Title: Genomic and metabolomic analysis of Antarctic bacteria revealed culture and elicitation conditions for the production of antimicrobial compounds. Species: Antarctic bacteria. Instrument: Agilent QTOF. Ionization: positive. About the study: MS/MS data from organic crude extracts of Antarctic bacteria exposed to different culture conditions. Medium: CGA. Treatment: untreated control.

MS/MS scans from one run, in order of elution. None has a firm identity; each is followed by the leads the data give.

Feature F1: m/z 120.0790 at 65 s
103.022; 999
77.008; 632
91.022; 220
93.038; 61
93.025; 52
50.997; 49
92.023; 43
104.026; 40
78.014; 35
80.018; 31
Best ion formula, uncertain: C8H10N+. This scan alone may not settle the call. Some main peaks are unassigned, so the spectrum may be mixed.

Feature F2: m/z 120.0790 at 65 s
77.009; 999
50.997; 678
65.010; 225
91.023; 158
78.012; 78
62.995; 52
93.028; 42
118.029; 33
Best ion formula, uncertain: C8H10N+. This scan alone may not settle the call. Some main peaks are unassigned, so the spectrum may be mixed.

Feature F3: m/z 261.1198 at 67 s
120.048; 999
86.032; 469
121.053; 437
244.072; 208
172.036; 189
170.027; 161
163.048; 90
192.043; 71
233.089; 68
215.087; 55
Best ion formula, uncertain: C14H17N2O3+. This scan alone may not settle the call.

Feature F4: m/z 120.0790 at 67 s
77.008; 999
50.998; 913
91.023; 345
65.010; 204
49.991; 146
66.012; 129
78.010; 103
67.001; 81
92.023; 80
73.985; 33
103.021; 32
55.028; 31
Best ion formula, uncertain: C8H10N+. This scan alone may not settle the call. Some main peaks are unassigned, so the spectrum may be mixed.

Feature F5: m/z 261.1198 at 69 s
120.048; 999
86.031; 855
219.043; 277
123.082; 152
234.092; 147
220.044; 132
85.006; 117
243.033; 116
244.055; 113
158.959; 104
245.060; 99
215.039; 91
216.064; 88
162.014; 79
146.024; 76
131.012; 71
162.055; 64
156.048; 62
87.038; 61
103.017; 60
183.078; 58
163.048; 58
Composition C14H17N2O3+; not identified further. This scan alone may not settle the call.

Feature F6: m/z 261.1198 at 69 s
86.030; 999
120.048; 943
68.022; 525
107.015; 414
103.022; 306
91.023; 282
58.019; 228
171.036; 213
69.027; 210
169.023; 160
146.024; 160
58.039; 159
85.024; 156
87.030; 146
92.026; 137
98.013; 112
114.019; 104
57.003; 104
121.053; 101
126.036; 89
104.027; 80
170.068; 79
Composition C14H17N2O3+; not identified further. This scan alone may not settle the call. Some main peaks are unassigned, so the spectrum may be mixed.

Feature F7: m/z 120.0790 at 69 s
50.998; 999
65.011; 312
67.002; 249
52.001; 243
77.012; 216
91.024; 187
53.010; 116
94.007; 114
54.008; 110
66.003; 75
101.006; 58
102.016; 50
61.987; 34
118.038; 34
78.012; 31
Best ion formula, uncertain: C8H10N+. This scan alone may not settle the call. Some main peaks are unassigned, so the spectrum may be mixed.

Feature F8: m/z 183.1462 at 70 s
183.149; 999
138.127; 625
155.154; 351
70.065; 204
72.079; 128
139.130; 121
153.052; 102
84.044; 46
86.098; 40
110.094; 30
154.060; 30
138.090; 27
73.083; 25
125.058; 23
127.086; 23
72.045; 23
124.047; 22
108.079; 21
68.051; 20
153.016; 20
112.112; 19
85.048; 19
Best ion formula, uncertain: C10H19N2O+.
Peak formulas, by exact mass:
- 70.065 C4H8N+
- 72.079 C4H10N+
- 84.044 C4H6NO+ (C6H13N lost)
- 86.098 C5H12N+ (C5H7NO lost)
- 138.090 C8H12NO+ (C2H7N lost)
- 138.127 C9H16N+ (CH3NO lost)
- 155.154 C9H19N2+ (CO lost)
- 183.149 precursor

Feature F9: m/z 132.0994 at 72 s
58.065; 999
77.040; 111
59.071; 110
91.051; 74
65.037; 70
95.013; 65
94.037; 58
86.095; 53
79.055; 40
By mass alone: 86.095 C5H12N+, 58.065 C3H8N+. No confident formula. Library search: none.

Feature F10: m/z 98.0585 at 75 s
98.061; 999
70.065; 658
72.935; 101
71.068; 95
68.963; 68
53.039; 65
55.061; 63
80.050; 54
Mass differences fit CO to 70.065. Formula candidates: C5H8NO+ (53% of fragment height). If C5H8NO+: fragments: 80.050 C5H6N+, 70.065 C4H8N+, 53.039 C4H5+. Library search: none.

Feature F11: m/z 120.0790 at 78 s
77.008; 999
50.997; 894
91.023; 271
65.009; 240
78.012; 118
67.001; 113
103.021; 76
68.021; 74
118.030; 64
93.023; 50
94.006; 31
Best ion formula, uncertain: C8H10N+. This scan alone may not settle the call. Some main peaks are unassigned, so the spectrum may be mixed.

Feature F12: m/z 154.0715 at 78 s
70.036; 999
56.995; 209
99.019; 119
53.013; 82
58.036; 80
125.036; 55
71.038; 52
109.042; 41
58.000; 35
Best ion formula, uncertain: C5H8N5O+. This scan alone may not settle the call. Some main peaks are unassigned, so the spectrum may be mixed.

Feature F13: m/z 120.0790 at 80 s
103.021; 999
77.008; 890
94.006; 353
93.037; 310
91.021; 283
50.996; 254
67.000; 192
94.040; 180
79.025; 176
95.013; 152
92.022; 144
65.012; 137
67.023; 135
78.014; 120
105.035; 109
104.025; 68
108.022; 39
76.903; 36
Best ion formula, uncertain: C8H10N+. This scan alone may not settle the call. Some main peaks are unassigned, so the spectrum may be mixed.

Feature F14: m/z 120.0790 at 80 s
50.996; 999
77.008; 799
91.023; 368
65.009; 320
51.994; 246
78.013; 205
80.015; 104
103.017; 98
Best ion formula, uncertain: C8H10N+. This scan alone may not settle the call. Some main peaks are unassigned, so the spectrum may be mixed.

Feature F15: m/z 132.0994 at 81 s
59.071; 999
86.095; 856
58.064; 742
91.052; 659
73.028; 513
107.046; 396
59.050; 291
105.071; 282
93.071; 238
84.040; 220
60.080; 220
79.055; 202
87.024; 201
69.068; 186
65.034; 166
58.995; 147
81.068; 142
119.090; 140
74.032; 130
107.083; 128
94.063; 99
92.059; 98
Mass differences fit CH2O2 to 86.095. By mass alone: 86.095 C5H12N+, 69.068 C5H9+, 60.080 C3H10N+, 58.064 C3H8N+. No confident formula. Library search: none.

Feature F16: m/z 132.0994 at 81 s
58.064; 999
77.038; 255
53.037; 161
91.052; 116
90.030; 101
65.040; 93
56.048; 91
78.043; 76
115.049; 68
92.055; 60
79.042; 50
By mass alone: 58.064 C3H8N+, 56.048 C3H6N+. No confident formula. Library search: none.

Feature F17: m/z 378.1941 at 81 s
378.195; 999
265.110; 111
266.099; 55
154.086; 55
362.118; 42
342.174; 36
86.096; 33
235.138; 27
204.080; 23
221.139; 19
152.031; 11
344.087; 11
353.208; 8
Mass differences fit 2 H2O to 342.174. By mass alone: 86.096 C5H12N+. Formula candidates: C17H32NO6S+ (81% of fragment height). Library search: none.

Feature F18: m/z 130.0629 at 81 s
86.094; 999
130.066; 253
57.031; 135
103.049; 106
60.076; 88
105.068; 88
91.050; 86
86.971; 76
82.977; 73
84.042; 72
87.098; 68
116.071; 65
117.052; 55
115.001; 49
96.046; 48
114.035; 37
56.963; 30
No confident formula. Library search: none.

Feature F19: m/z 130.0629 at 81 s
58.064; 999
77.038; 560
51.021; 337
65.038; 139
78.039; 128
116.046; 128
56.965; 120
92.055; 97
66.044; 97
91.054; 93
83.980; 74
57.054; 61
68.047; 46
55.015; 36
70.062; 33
By mass alone: 91.054 C7H7+. No confident formula. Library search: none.

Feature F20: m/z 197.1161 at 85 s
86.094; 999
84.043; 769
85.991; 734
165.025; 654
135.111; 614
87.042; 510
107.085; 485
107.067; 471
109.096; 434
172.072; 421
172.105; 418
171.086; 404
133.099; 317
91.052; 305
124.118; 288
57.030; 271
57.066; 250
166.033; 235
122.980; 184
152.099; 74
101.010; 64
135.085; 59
Composition C11H17O3+; not identified further. This scan alone may not settle the call. Some main peaks are unassigned, so the spectrum may be mixed.

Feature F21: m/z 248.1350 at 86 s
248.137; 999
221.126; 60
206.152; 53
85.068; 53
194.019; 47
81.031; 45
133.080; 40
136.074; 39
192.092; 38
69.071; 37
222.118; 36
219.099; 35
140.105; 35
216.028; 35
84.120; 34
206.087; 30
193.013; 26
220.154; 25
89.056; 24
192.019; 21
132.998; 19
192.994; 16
Mass differences fit HCN to 221.126, C3H6 to 206.087. No confident formula. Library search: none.

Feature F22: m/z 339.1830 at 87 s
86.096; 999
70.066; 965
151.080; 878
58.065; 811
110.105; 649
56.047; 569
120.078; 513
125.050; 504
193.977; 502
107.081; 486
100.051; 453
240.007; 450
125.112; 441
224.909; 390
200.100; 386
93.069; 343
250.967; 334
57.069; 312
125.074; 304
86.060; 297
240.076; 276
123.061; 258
By mass alone: 86.096 C5H12N+, 86.060 C4H8NO+, 70.066 C4H8N+, 58.065 C3H8N+, 57.069 C4H9+. No confident formula. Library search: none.
